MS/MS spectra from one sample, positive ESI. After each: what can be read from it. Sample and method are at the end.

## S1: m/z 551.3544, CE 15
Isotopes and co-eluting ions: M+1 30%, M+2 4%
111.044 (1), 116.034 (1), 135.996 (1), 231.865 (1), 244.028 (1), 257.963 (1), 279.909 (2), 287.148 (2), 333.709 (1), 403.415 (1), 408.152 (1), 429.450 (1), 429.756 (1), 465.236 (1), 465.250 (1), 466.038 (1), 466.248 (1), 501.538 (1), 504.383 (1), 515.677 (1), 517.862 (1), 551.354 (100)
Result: The ion is C29H52NaO8+. This scan alone may not settle the call. RT 545 s.

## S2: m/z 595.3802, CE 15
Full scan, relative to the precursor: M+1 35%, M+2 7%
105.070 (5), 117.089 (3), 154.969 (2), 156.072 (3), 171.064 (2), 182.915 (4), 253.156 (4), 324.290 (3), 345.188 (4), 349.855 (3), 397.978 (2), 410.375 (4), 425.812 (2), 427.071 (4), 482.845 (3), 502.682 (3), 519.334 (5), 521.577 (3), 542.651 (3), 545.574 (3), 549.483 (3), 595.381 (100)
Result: Tentative composition C31H56NaO9+. This ion alone may not settle the call. RT 546 s.

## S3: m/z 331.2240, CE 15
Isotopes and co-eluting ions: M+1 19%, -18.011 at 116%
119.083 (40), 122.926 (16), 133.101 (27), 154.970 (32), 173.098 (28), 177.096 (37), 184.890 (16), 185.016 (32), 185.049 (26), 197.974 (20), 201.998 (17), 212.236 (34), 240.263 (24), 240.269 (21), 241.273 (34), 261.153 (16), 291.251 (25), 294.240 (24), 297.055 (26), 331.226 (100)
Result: Tentative composition C21H31O3+. This spectrum alone may not be enough to confirm it. Some main peaks are unassigned, so the spectrum may be mixed. RT 548 s.

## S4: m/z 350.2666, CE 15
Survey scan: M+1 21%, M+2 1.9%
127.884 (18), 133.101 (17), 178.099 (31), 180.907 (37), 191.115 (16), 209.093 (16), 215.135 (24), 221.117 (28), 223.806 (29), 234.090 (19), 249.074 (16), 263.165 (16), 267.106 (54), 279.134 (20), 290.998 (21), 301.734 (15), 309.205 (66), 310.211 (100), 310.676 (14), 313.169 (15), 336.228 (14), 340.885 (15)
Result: Tentative composition C19H37NNaO3+. This ion alone may not settle the call. Some main peaks are unassigned, so the spectrum may be mixed. RT 550 s.

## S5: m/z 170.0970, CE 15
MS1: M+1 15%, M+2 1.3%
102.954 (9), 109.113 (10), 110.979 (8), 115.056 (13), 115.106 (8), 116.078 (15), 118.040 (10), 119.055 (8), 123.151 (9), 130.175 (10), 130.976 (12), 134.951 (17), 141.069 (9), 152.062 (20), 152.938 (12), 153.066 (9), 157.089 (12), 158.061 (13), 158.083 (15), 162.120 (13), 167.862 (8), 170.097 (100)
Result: Tentative composition C12H12N+. This scan alone may not settle the call. RT 566 s.

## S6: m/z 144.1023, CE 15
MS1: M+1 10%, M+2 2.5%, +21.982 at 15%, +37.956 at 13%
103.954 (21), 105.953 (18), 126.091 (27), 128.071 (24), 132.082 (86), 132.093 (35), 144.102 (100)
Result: The ion is C7H14NO2+. This scan alone may not settle the call. Some main peaks are unassigned, so the spectrum may be mixed. RT 566 s.

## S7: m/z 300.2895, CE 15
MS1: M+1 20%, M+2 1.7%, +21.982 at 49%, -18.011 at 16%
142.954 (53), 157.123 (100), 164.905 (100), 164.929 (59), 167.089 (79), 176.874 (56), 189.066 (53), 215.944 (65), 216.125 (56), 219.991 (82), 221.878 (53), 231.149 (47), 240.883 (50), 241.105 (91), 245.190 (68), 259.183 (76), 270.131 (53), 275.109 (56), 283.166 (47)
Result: Tentative composition C18H38NO2+. Some main peaks are unassigned, so the spectrum may be mixed. RT 567 s.

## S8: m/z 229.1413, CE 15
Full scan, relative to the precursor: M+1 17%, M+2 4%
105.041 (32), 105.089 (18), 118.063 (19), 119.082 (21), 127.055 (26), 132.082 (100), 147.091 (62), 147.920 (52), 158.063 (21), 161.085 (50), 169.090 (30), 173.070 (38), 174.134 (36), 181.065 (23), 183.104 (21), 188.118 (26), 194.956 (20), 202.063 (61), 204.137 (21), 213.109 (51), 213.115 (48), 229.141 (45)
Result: No formula scored well. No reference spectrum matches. RT 568 s.

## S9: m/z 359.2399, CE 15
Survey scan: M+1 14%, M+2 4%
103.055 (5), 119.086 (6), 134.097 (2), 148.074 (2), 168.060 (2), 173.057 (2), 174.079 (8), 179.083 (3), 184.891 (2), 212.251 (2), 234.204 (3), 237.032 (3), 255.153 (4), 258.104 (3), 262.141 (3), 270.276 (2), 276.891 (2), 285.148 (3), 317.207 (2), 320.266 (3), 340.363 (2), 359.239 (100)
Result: Low-mass fragments fit 134.097 C9H12N+, 119.086 C9H11+, 103.055 C8H7+. No formula scored well. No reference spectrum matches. RT 570 s.

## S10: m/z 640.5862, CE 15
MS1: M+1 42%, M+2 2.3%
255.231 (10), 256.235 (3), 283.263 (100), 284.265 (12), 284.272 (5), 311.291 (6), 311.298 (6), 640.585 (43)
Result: Tentative composition C39H78NO5+. RT 575 s.
Peaks:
- 640.585: C39H78NO5+ (precursor)
- 283.263: C18H35O2+
- 255.231: C16H31O2+

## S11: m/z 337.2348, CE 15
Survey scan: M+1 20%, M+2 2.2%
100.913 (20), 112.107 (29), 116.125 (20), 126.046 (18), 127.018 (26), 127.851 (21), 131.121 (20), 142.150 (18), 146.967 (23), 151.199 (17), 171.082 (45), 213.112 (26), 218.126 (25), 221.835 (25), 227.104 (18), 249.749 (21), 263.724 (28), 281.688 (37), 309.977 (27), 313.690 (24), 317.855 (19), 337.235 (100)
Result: Tentative composition C18H34NaO4+. This ion alone may not settle the call. Some main peaks are unassigned, so the spectrum may be mixed. RT 578 s.

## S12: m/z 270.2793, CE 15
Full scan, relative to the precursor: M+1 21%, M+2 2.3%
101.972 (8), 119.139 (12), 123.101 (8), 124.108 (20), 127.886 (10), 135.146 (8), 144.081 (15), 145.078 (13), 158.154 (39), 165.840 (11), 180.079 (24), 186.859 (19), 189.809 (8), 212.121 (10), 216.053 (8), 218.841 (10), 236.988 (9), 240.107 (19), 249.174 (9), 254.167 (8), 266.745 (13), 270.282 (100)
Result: The ion is C17H36NO+. This scan alone may not settle the call. RT 581 s.

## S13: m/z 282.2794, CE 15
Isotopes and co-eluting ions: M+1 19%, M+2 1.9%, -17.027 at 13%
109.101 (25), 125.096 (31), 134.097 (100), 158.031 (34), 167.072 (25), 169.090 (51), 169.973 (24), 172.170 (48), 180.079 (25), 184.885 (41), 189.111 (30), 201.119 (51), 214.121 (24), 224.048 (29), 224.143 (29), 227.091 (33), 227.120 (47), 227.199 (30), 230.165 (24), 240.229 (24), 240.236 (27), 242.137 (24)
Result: Tentative composition C18H36NO+. Some main peaks are unassigned, so the spectrum may be mixed. RT 583 s.

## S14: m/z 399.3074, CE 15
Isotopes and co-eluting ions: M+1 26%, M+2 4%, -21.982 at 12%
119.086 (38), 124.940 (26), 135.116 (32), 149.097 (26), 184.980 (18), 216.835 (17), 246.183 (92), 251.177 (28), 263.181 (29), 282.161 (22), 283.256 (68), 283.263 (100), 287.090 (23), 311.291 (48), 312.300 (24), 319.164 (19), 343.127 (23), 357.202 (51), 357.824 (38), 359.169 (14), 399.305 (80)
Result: Low-mass fragments fit 149.097 C10H13O+, 119.086 C9H11+. No formula scored well. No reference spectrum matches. RT 583 s.

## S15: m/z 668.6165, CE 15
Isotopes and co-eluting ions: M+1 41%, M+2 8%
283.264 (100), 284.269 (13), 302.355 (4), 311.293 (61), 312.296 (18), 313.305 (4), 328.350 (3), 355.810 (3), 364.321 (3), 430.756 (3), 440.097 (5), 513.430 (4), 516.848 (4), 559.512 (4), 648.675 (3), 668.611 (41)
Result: Tentative composition C41H82NO5+. RT 586 s.
Peaks:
- 311.293: C20H39O2+
- 283.264: C18H35O2+

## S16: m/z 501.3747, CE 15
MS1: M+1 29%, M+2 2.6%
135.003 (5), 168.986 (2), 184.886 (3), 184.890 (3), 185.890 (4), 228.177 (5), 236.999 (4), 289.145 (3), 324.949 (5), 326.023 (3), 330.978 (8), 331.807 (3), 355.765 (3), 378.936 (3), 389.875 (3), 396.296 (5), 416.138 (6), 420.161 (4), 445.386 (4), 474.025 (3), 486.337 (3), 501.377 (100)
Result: Tentative composition C26H54NaO7+. This ion alone may not settle the call. RT 599 s.

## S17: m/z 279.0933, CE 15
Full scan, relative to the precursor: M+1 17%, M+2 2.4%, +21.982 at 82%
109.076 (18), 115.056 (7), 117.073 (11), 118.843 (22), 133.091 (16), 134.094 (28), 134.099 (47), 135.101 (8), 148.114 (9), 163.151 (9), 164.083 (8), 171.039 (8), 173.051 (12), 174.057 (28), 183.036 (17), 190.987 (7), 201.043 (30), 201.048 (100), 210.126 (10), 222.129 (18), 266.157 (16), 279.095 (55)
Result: The ion is C18H16OP+. This scan alone may not settle the call. RT 608 s.

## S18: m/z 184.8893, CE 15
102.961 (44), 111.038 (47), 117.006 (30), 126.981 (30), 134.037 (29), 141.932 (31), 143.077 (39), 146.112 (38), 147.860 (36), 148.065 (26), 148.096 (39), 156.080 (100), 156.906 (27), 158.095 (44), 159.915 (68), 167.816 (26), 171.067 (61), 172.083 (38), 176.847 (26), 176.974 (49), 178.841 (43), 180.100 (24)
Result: No formula scored well. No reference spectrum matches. RT 609 s.

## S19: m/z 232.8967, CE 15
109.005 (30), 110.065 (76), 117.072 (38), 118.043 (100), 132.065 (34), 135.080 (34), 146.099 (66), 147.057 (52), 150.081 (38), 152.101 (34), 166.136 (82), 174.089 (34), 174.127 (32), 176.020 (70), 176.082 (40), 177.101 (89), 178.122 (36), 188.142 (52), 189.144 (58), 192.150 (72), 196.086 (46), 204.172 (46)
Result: No formula scored well. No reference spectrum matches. The spectrum may be mixed. RT 616 s.

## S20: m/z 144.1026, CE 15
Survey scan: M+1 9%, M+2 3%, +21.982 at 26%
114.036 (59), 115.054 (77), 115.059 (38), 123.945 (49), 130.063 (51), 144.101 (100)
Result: Tentative composition C7H14NO2+. Some main peaks are unassigned, so the spectrum may be mixed. RT 619 s.

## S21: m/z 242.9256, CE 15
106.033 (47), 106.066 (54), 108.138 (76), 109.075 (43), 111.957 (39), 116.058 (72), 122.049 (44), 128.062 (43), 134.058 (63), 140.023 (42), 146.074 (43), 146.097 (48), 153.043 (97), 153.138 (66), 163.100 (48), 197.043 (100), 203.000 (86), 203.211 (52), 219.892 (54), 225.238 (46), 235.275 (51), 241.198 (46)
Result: No formula scored well. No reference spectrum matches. The spectrum may be mixed. RT 626 s.

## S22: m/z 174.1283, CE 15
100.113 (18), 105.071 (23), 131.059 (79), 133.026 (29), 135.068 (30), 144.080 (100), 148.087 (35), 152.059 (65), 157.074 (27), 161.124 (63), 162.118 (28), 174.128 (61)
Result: Tentative composition C12H16N+. This scan alone may not settle the call. Some main peaks are unassigned, so the spectrum may be mixed. The spectrum may be mixed. RT 628 s.

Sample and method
MS platform: Waters SYNAPT G2-S
